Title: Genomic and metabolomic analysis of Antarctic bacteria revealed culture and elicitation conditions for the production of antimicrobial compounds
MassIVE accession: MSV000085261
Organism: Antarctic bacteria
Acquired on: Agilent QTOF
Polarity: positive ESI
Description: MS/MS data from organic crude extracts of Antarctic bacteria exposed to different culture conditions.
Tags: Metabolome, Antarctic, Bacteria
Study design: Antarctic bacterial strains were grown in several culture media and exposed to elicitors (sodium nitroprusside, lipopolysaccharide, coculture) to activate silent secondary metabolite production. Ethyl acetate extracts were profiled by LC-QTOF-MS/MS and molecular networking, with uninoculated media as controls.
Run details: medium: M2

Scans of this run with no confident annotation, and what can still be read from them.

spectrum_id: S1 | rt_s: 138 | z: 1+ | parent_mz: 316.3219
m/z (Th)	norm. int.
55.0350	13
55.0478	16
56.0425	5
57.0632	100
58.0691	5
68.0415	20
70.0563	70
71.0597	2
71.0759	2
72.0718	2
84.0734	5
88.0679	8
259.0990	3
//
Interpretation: Ion formula C19H42NO2+; adduct and structure open. This scan alone may not settle the call. Much of the strong signal is not assigned to this ion.

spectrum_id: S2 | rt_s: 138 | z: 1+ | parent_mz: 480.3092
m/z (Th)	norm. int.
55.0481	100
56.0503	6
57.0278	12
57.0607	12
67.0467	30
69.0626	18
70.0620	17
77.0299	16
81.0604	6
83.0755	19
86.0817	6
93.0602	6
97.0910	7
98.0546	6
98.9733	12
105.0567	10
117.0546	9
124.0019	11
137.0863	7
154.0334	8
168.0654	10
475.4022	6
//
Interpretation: Ion formula C23H47NO7P+; adduct and structure open. This scan alone may not settle the call. Much of the strong signal is not assigned to this ion.

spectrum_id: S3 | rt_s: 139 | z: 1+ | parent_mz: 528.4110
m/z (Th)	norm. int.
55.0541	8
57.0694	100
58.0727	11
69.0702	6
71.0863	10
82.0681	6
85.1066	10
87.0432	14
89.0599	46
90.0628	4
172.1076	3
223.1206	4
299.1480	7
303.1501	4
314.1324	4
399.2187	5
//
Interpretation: [M+NH4]+ of C26H54O9; a weak lead is CCCCCCCCCCOCCOCCOCCOCCOCCOCCOCCOCCO or something close to it. Likely class: Organooxygen compounds.
Ranked candidates for C26H54O9 [M+NH4]+: CCCCCCCCCCOCCOCCOCCOCCOCCOCCOCCOCCO, p=0.60; something else, p=0.40
Annotated peaks: 89.0599 C4H9O2+; 87.0432 C4H7O2+; 71.0863 C5H11+; 69.0702 C5H9+; 57.0694 C4H9+; 55.0541 C4H7+

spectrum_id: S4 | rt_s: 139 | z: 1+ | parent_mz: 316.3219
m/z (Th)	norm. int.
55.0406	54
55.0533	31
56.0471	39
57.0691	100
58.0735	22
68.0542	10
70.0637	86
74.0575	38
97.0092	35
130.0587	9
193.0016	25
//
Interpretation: Ion formula C19H42NO2+; adduct and structure open. This scan alone may not settle the call.
Annotated peaks: 57.0691 C4H9+; 55.0533 C4H7+

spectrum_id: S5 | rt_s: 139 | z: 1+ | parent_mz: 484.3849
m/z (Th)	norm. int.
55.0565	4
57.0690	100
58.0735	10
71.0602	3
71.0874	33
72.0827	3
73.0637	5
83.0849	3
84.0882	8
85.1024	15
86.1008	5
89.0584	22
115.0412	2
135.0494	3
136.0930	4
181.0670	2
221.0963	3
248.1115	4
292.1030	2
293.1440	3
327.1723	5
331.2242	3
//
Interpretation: Ion C24H54NO8+, likely [M+NH4]+ of C24H50O8; structure open. This scan alone may not settle the call.
Ranked candidates for C24H50O8 [M+NH4]+: CCCCCCCCCCOCCOCCOCCOCCOCCOCCOCCO, p=0.39; something else, p=0.61
Annotated peaks: 89.0584 C4H9O2+; 85.1024 C6H13+; 73.0637 C4H9O+; 57.0690 C4H9+

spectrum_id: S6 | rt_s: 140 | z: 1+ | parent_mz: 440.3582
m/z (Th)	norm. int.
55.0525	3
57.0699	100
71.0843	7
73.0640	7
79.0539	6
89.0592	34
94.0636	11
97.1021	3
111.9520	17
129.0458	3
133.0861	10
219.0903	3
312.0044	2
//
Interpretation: Ion C22H50NO7+, likely [M+NH4]+ of C22H46O7; structure open. Likely class: Organooxygen compounds.
Ranked candidates for C22H46O7 [M+NH4]+: CCCCCCCCCCOCCOCCOCCOCCOCCOCCO, p=0.50; something else, p=0.50
Annotated peaks: 133.0861 C6H13O3+; 89.0592 C4H9O2+; 79.0539 C6H7+; 73.0640 C4H9O+; 71.0843 C5H11+; 57.0699 C4H9+

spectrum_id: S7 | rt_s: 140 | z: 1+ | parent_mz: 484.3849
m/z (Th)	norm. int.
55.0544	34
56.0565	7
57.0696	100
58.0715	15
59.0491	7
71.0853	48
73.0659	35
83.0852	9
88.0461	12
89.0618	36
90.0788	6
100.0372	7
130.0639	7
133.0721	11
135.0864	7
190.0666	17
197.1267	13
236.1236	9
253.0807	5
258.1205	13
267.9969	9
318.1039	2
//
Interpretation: Ion C24H54NO8+, likely [M+NH4]+ of C24H50O8; structure open. Likely class: Organooxygen compounds.
Ranked candidates for C24H50O8 [M+NH4]+: CCCCCCCCCCOCCOCCOCCOCCOCCOCCOCCO, p=0.50; CC(C)CCCCCCCOCCOCCOCCOCCOCCOCCOCCO, p=0.05; CCCCCCCCOCCOCCOCCOCCOCCOCCOCCOCC, p=0.04; something else, p=0.41
Annotated peaks: 83.0852 C6H11+; 73.0659 C4H9O+; 71.0853 C5H11+; 59.0491 C3H7O+; 57.0696 C4H9+; 55.0544 C4H7+

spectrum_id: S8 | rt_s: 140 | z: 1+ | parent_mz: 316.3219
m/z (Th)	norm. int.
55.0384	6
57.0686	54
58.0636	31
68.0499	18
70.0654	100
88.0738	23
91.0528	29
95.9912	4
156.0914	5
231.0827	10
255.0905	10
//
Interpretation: Ion formula probably C19H42NO2+.
Annotated peaks: 57.0686 C4H9+

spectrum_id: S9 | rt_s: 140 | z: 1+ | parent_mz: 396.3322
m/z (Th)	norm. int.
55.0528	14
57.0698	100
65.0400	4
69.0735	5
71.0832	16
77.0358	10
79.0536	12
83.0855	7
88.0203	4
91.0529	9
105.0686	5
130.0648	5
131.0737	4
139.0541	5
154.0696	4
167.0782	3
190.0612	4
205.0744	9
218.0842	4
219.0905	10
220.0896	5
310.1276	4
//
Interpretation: Ion C20H46NO6+, likely [M+NH4]+ of C20H42O6; structure open. Likely class: Organooxygen compounds. This scan alone may not settle the call.
Ranked candidates for C20H42O6 [M+NH4]+: 2-[2-[2-[2-(2-decoxyethoxy)ethoxy]ethoxy]ethoxy]ethanol, CCCCCCCCCCOCCOCCOCCOCCOCCO, p=0.27; CCCCCCC(C)CCOCCOCCOCCOCCOCCO, p=0.04; something else, p=0.69
Annotated peaks: 105.0686 C8H9+; 91.0529 C7H7+; 83.0855 C6H11+; 79.0536 C6H7+; 57.0698 C4H9+; 55.0528 C4H7+

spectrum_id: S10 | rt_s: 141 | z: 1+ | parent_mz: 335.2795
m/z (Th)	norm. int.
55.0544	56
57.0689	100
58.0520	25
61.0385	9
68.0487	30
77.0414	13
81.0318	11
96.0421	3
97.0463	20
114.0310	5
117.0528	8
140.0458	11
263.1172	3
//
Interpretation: Ion C18H39O5+, likely [M+H]+ of C18H38O5; structure open. Likely class: Organooxygen compounds. This scan alone may not settle the call.
Ranked candidates for C18H38O5 [M+H]+: 2-[2-[2-(2-decoxyethoxy)ethoxy]ethoxy]ethanol, CCCCCCCCCCOCCOCCOCCOCCO, p=0.42; 2-[2-[2-[2-(3-methylnonoxy)ethoxy]ethoxy]ethoxy]ethanol, CCCCCCC(C)CCOCCOCCOCCOCCO, p=0.05; something else, p=0.53
Annotated peaks: 117.0528 C5H9O3+; 81.0318 C5H5O+; 57.0689 C4H9+; 55.0544 C4H7+

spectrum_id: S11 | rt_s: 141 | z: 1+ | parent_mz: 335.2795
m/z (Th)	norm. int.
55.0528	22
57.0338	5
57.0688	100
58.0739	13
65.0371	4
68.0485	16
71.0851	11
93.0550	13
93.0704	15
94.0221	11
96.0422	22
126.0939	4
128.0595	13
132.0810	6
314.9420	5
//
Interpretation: Ion C18H39O5+, likely [M+H]+ of C18H38O5; structure open. This scan alone may not settle the call.
Ranked candidates for C18H38O5 [M+H]+: 2-[2-[2-(2-decoxyethoxy)ethoxy]ethoxy]ethanol, CCCCCCCCCCOCCOCCOCCOCCO, p=0.42; 2-[2-[2-[2-(3-methylnonoxy)ethoxy]ethoxy]ethoxy]ethanol, CCCCCCC(C)CCOCCOCCOCCOCCO, p=0.05; something else, p=0.53
Annotated peaks: 93.0704 C7H9+; 93.0550 C3H9O3+; 71.0851 C5H11+; 57.0688 C4H9+; 57.0338 C3H5O+; 55.0528 C4H7+

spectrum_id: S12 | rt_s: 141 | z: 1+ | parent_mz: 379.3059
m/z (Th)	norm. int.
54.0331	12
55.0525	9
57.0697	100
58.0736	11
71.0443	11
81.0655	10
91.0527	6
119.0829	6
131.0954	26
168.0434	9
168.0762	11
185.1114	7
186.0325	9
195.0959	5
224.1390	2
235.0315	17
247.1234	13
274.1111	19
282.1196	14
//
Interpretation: Ion formula probably C20H43O6+. Another ion of the same compound would help confirm this. Much of the strong signal is not assigned to this ion.

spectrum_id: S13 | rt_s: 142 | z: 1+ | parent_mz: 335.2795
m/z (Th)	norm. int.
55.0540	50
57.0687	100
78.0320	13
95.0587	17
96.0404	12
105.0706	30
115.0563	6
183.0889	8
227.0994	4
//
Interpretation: Ion C18H39O5+, likely [M+H]+ of C18H38O5; structure open. Likely class: Organooxygen compounds. This scan alone may not settle the call.
Ranked candidates for C18H38O5 [M+H]+: 2-[2-[2-(2-decoxyethoxy)ethoxy]ethoxy]ethanol, CCCCCCCCCCOCCOCCOCCOCCO, p=0.42; 2-[2-[2-[2-(3-methylnonoxy)ethoxy]ethoxy]ethoxy]ethanol, CCCCCCC(C)CCOCCOCCOCCOCCO, p=0.05; something else, p=0.53
Annotated peaks: 105.0706 C8H9+; 57.0687 C4H9+; 55.0540 C4H7+

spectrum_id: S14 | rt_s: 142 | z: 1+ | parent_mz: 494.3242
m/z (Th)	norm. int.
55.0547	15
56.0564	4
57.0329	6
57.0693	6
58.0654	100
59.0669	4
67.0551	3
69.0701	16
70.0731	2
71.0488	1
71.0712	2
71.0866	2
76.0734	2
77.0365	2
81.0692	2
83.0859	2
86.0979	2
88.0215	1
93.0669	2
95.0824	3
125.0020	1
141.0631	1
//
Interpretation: A weak lead: LPE 19:1, C24H48NO7P, [M+H]+. This scan alone may not settle the call.
Annotated peaks: 69.0701 C5H9+; 58.0654 C3H8N+; 57.0693 C4H9+; 57.0329 C3H5O+; 55.0547 C4H7+

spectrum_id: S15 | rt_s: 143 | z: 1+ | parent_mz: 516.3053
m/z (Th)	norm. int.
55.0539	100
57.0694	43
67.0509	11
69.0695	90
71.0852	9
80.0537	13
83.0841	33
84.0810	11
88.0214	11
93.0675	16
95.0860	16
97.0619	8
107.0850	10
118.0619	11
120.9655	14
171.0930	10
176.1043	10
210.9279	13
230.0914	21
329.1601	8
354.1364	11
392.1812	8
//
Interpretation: A weak lead: LPE 19:1, C24H48NO7P, [M+Na]+. Another ion of the same compound would help confirm this.
Annotated peaks: 176.1043 C9H15NNaO+; 118.0619 C6H9NNa+; 107.0850 C8H11+; 97.0619 C4H10NaO+; 95.0860 C7H11+; 84.0810 C5H10N+; 83.0841 C6H11+; 71.0852 C5H11+; 69.0695 C5H9+; 57.0694 C4H9+; 55.0539 C4H7+

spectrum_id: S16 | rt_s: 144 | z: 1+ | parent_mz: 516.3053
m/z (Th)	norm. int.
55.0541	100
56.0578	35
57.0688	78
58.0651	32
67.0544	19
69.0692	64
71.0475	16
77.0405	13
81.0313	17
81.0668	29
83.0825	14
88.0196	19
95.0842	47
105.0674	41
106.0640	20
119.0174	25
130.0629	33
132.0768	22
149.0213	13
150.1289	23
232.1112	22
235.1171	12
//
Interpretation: Ion formula probably C24H48NNaO7P+. Another ion of the same compound would help confirm this.
Annotated peaks: 150.1289 C10H16N+; 132.0768 C7H11NNa+; 106.0640 C7H8N+; 81.0313 C3H6NaO+; 71.0475 C4H7O+; 69.0692 C5H9+; 67.0544 C5H7+; 58.0651 C3H8N+; 57.0688 C4H9+; 55.0541 C4H7+

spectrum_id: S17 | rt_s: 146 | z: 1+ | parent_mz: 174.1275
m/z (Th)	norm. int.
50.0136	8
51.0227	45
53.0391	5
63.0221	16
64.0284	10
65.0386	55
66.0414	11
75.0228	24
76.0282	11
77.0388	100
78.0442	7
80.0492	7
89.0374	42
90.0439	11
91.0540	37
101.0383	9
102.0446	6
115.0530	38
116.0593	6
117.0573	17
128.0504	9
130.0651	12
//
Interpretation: Tentatively 2,2,4-Trimethyl-1,2-dihydroquinoline, CC1=CC(C)(C)Nc2ccccc21 (C12H15N, [M+H]+).
Ranked candidates for C12H15N [M+H]+: 2,2,4-Trimethyl-1,2-dihydroquinoline, CC1=CC(C)(C)Nc2ccccc21, p=0.56; something else, p=0.44
Annotated peaks: 130.0651 C9H8N+ (loss of C3H8); 115.0530 C9H7+ (loss of C3H9N); 101.0383 C8H5+ (loss of C4H11N); 91.0540 C7H7+ (loss of C5H9N); 89.0374 C7H5+ (loss of C5H11N); 80.0492 C5H6N+ (loss of C7H10); 77.0388 C6H5+ (loss of C6H11N); 65.0386 C5H5+; 63.0221 C5H3+; 53.0391 C4H5+; 51.0227 C4H3+

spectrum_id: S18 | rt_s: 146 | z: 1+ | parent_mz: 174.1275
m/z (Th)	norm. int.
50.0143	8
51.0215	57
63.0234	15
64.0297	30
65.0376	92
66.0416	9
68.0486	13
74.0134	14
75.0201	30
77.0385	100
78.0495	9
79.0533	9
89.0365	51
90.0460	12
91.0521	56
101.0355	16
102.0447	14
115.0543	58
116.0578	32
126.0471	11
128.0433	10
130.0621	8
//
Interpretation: Tentatively 2,2,4-Trimethyl-1,2-dihydroquinoline, CC1=CC(C)(C)Nc2ccccc21 (C12H15N, [M+H]+).
Ranked candidates for C12H15N [M+H]+: 2,2,4-Trimethyl-1,2-dihydroquinoline, CC1=CC(C)(C)Nc2ccccc21, p=0.55; something else, p=0.45
Annotated peaks: 115.0543 C9H7+ (loss of C3H9N); 79.0533 C6H7+ (loss of C6H9N); 77.0385 C6H5+ (loss of C6H11N); 68.0486 C4H6N+; 65.0376 C5H5+; 63.0234 C5H3+; 51.0215 C4H3+

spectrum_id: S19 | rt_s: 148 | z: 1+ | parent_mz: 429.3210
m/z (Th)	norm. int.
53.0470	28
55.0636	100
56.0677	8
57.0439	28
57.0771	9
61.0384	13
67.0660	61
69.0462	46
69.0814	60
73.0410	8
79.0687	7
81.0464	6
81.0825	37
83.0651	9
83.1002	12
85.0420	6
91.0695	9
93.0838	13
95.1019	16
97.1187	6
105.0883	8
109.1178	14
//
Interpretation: Ion formula C24H45O6+; adduct and structure open. This scan alone may not settle the call. Much of the strong signal is not assigned to this ion.

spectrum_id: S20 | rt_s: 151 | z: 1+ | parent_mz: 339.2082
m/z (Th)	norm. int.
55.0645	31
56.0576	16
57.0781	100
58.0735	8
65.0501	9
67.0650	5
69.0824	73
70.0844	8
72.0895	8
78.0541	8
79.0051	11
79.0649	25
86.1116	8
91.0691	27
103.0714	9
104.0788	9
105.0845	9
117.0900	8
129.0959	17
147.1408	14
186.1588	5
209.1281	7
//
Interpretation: Ion formula probably C21H27N2O2+. This scan alone may not settle the call. Much of the strong signal is not assigned to this ion.

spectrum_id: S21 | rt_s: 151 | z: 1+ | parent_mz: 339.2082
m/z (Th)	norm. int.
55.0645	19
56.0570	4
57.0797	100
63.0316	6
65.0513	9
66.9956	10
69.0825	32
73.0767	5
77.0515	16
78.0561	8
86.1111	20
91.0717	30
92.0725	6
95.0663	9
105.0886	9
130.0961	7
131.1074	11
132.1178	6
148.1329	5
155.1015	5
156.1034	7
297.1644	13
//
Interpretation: Ion formula probably C21H27N2O2+. This scan alone may not settle the call. Much of the strong signal is not assigned to this ion.

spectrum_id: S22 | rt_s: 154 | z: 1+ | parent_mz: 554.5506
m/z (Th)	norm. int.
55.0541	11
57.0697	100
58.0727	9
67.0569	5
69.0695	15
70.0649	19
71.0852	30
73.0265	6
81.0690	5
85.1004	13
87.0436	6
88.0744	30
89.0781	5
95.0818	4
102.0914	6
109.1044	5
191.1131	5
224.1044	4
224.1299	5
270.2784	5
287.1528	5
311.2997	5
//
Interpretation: Ion formula probably C35H72NO3+.
Annotated peaks: 270.2784 C17H36NO+; 87.0436 C4H7O2+; 85.1004 C6H13+; 81.0690 C6H9+; 71.0852 C5H11+; 69.0695 C5H9+; 57.0697 C4H9+; 55.0541 C4H7+
